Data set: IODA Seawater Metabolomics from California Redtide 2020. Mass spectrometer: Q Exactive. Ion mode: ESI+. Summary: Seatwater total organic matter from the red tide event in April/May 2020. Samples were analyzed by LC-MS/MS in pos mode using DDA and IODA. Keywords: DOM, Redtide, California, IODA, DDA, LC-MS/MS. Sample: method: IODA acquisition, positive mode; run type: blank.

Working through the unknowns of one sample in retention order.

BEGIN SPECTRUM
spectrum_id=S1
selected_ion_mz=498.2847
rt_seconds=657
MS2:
[81.0706, 5] "C6H9+"
[83.0860, 6] "C6H11+"
[91.0548, 100] "C7H7+"
[93.0705, 5] "C7H9+"
[95.0861, 9] "C7H11+"
[97.0654, 13] "C6H9O+"
[97.1019, 4] "C7H13+"
[107.0858, 5] "C8H11+"
[109.1015, 11] "C8H13+"
[111.1172, 40] "C8H15+"
[121.1016, 7]
[123.0810, 11]
[123.1172, 6] "C9H15+"
[127.1120, 5] "C8H15O+"
[133.1013, 4]
[137.0964, 6]
[139.0753, 4]
[149.1324, 4]
[153.0912, 5] "C9H13O2+"
[155.1071, 5] "C9H15O2+"
[197.1530, 5] "C12H21O2+"
[199.1690, 12] "C12H23O2+"
END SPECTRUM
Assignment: Likely formula C29H36O6 ([M+NH4]+, ion C29H40NO6+).

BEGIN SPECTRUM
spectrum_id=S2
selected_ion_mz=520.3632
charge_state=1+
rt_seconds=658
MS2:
[217.0489, 18] "C12H9O4+"
[229.1222, 18] "C15H17O2+"
[253.1224, 20] "C17H17O2+"
[259.1333, 24] "C16H19O3+"
[271.1330, 74] "C17H19O3+"
[273.1118, 46] "C16H17O4+"
[285.1847, 100] "C19H25O2+"
[289.1432, 22] "C17H21O4+"
[291.1226, 10] "C16H19O5+"
[299.1278, 44]
[315.1956, 79] "C20H27O3+"
[327.1952, 98]
[329.1756, 22]
[335.1500, 14] "C18H23O6+"
[345.2061, 86] "C21H29O4+"
[355.1902, 13]
[371.2573, 23] "C24H35O3+"
[373.2012, 10]
[383.2592, 13]
[391.2119, 60] "C22H31O6+"
[401.2689, 46] "C25H37O4+"
[411.2530, 19]
END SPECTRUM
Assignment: Likely formula C30H46O6 ([M+NH4]+, ion C30H50NO6+).

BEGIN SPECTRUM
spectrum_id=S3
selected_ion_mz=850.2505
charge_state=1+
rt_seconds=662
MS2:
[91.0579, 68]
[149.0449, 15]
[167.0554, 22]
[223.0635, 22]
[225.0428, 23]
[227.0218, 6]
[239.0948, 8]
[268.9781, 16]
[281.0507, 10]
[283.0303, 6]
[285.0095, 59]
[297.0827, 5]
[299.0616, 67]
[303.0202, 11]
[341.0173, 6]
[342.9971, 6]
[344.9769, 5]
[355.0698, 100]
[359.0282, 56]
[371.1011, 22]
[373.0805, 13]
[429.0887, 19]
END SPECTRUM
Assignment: Reads as siloxane background ion.

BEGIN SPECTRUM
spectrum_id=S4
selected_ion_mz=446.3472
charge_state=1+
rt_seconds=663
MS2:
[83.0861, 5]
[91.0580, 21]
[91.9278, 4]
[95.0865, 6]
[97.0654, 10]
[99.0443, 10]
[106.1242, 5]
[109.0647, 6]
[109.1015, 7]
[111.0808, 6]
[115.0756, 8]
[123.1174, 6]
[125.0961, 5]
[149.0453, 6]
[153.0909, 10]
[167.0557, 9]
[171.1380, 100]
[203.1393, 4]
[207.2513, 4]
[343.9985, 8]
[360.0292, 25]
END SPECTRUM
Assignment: Low-mass fragments fit 123.1174 C9H15+, 109.1015 C8H13+, 97.0654 C6H9O+, 95.0865 C7H11+, 83.0861 C6H11+. Candidate ion formulas, none certain: C24H48NO6+ 0.43.

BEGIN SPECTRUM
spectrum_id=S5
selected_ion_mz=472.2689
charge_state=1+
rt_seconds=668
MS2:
[81.0705, 2]
[91.0548, 100] "C7H7+"
[95.0862, 4]
[109.1016, 3]
[111.1171, 41] "C8H15+"
[127.1122, 3]
[149.0237, 2]
[199.1692, 13] "C12H23O2+"
END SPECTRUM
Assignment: Tentatively CC(C)C(=O)OCC(C)(C)C(OC(=O)c1ccccc1C(=O)OCc1ccccc1)C(C)C or a related isomer (C27H34O6, [M+NH4]+).
Structure candidates for C27H34O6 [M+NH4]+, most likely first: 0.55 CC(C)C(=O)OCC(C)(C)C(OC(=O)c1ccccc1C(=O)OCc1ccccc1)C(C)C | 0.03 CCC(OC(=O)c1ccccc1C(=O)OCc1ccccc1)C(C)C(C)(C)OC(=O)C(C)C | 0.42 none of these

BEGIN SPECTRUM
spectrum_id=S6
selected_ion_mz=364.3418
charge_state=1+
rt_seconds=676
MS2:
[83.0860, 3]
[85.1018, 18] "C6H13+"
[87.0447, 2]
[89.0603, 100]
[97.1012, 4] "C7H13+"
[107.0708, 4] "C4H11O3+"
[109.9506, 2]
[133.0859, 26]
[150.0263, 3]
[151.0966, 75] "C6H15O4+"
[266.9514, 2]
[315.0112, 2]
[347.3154, 14] "C20H43O4+ (loss of NH3)"
END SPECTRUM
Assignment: Tentatively 2-[2-(2-tetradecoxyethoxy)ethoxy]ethanol, CCCCCCCCCCCCCCOCCOCCOCCO or a related isomer (C20H42O4, [M+NH4]+). Likely class: Organooxygen compounds.
Structure candidates for C20H42O4 [M+NH4]+, most likely first: 0.61 2-[2-(2-tetradecoxyethoxy)ethoxy]ethanol, CCCCCCCCCCCCCCOCCOCCOCCO | 0.39 none of these

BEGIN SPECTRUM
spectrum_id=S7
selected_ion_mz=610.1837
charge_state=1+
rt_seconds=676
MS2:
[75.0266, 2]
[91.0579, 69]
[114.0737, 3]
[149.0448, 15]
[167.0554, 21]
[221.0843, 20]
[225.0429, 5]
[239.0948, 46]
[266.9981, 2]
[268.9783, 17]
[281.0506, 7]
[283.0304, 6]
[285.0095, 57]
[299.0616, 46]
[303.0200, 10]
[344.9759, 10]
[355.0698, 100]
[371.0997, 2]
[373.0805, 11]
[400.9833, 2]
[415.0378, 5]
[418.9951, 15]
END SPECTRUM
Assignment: Reads as siloxane background ion.

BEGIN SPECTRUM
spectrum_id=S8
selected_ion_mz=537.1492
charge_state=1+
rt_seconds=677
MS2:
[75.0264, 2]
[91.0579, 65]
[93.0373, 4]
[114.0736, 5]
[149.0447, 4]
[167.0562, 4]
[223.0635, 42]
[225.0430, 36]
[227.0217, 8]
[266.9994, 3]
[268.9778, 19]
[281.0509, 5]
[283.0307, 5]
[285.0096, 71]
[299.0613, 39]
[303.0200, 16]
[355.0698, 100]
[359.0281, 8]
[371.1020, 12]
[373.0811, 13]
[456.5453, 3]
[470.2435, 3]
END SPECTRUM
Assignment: Reads as siloxane background ion.
